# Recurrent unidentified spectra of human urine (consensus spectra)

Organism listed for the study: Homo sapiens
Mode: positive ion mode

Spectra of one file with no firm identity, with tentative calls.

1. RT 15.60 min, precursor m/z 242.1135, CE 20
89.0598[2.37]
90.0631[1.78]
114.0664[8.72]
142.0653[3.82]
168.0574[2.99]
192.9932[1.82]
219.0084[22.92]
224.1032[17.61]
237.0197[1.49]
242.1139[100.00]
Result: Neutral losses: H2O to 224.1032. Low-mass fragments fit 114.0664 C4H8N3O+, 89.0598 C4H9O2+.

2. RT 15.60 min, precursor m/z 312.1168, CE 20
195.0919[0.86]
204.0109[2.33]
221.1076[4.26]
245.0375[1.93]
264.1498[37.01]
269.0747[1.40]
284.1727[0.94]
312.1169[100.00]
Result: Likely 6-piperazin-1-ylbenzo[b][1,4]benzothiazepine 11-oxide, O=S1c2ccccc2N=C(N2CCNCC2)c2ccccc21 (C17H17N3OS, [M+H]+). (p = 0.73).
Peak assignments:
312.1169 C17H18N3OS+ precursor
264.1498 C17H18N3+ loss of OS
221.1076 C15H13N2+ loss of C2H5NOS
Structure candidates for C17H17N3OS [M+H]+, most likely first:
6-piperazin-1-ylbenzo[b][1,4]benzothiazepine 11-oxide, O=S1c2ccccc2N=C(N2CCNCC2)c2ccccc21 (73%)
not listed (27%)

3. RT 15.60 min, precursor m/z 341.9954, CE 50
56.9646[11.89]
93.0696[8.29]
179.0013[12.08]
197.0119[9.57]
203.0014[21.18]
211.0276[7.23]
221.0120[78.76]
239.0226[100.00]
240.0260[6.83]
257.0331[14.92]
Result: Formula candidates: C9H12NO9S2+ 0.75. Top candidate: [M+H]+ of C9H11NO9S2. Assuming C9H12NO9S2+: fragments: 239.0226 C7H11O7S+, 221.0120 C7H9O6S+, 211.0276 C6H11O6S+, 203.0014 C7H7O5S+, 197.0119 C5H9O6S+, 179.0013 C5H7O5S+, 93.0696 C7H9+.
